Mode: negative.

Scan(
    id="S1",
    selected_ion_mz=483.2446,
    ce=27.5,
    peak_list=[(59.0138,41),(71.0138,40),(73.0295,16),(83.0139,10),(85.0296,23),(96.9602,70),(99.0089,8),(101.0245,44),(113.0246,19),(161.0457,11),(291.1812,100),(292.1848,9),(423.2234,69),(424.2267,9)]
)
C21H39O12-; most likely C19H36O10 as [M+CH3COO]-. No structure assigned. Class: Fatty Acyls.
Peak formulas, by exact mass: 423.2234: C19H35O10- | 291.1812: C14H27O6- | 161.0457: C6H9O5- | 113.0246: C5H5O3- | 101.0245: C4H5O3- | 99.0089: C4H3O3- | 85.0296: C4H5O2- | 83.0139: C4H3O2- | 73.0295: C3H5O2- | 71.0138: C3H3O2- | 59.0138: C2H3O2-
Candidates for C19H36O10 [M+CH3COO]-, with the chance of each: CCCCCCCCOC1OC(COC2OCC(O)C(O)C2O)C(O)C(O)C1O, p=10% | something else, p=90%

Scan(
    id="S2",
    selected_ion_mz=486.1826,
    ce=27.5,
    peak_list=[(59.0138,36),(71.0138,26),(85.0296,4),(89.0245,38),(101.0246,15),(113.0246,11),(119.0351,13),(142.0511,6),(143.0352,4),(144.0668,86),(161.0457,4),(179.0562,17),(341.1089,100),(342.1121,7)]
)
Best ion formula, uncertain: C18H32NO14-.
Peak formulas, by exact mass: 341.1089: C12H21O11- | 179.0562: C6H11O6- | 161.0457: C6H9O5- | 144.0668: C6H10NO3- | 142.0511: C6H8NO3- | 119.0351: C4H7O4- | 113.0246: C5H5O3- | 101.0246: C4H5O3- | 89.0245: C3H5O3- | 71.0138: C3H3O2- | 59.0138: C2H3O2-

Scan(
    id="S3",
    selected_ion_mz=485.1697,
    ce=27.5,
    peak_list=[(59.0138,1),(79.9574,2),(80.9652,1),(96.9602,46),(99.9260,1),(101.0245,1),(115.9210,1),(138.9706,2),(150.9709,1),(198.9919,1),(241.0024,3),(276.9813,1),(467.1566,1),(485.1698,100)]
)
C19H33O12S-; most likely C19H34O12S as [M-H]-. No structure assigned.
Peak formulas, by exact mass: 485.1698: precursor | 241.0024: C6H9O8S- | 96.9602: HO4S-

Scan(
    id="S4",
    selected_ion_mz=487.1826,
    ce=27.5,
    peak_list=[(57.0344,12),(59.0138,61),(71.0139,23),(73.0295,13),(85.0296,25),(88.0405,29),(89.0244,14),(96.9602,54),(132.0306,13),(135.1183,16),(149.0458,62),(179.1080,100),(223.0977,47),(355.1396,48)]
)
C22H31O12-; most likely C22H32O12 as [M-H]-. No structure assigned.
Peak formulas, by exact mass: 355.1396: C17H23O8- | 223.0977: C12H15O4- | 179.1080: C11H15O2- | 149.0458: C5H9O5- | 135.1183: C10H15- | 89.0244: C3H5O3- | 85.0296: C4H5O2- | 73.0295: C3H5O2- | 71.0139: C3H3O2- | 59.0138: C2H3O2- | 57.0344: C3H5O-

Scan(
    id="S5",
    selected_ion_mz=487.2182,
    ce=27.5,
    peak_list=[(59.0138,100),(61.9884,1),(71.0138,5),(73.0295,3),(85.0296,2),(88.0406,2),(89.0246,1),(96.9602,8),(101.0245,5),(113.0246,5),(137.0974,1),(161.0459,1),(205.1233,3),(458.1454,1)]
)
Best ion formula, uncertain: C23H35O11-.
Peak formulas, by exact mass: 113.0246: C5H5O3- | 101.0245: C4H5O3- | 71.0138: C3H3O2- | 59.0138: C2H3O2-

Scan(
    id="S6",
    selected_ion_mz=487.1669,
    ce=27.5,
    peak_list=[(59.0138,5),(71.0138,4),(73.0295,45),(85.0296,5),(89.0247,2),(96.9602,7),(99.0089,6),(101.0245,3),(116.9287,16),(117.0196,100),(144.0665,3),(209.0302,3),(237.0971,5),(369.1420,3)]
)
Fragments with one fitting formula: 117.0196 C4H5O4-, 99.0089 C4H3O3-, 85.0296 C4H5O2-, 73.0295 C3H5O2-. No confident formula. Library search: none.

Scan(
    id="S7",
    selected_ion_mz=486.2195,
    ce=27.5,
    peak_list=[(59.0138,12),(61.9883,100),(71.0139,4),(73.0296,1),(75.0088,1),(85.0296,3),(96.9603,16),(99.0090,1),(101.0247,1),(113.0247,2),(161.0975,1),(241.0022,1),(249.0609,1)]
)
Fragments with one fitting formula: 59.0138 C2H3O2-. Tentative formulas, best first: C20H40NO8S2-, score 0.10. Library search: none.

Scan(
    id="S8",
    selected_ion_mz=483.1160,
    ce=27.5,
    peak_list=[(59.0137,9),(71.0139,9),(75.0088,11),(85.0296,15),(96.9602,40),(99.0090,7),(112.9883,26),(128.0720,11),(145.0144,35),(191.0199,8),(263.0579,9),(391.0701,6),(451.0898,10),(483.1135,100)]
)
Neutral losses: CH4O to 451.0898. Fragments with one fitting formula: 145.0144 C5H5O5-, 128.0720 C6H10NO2-, 99.0090 C4H3O3-, 85.0296 C4H5O2-, 75.0088 C2H3O3-, 71.0139 C3H3O2-, 59.0137 C2H3O2-. No confident formula. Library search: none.

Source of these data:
Study organism: Pithecellobium dulce
Instrument: Q Exactive
Study: Reference metabolome of Pithecellobium dulce, several tissues, redundant spectra removed
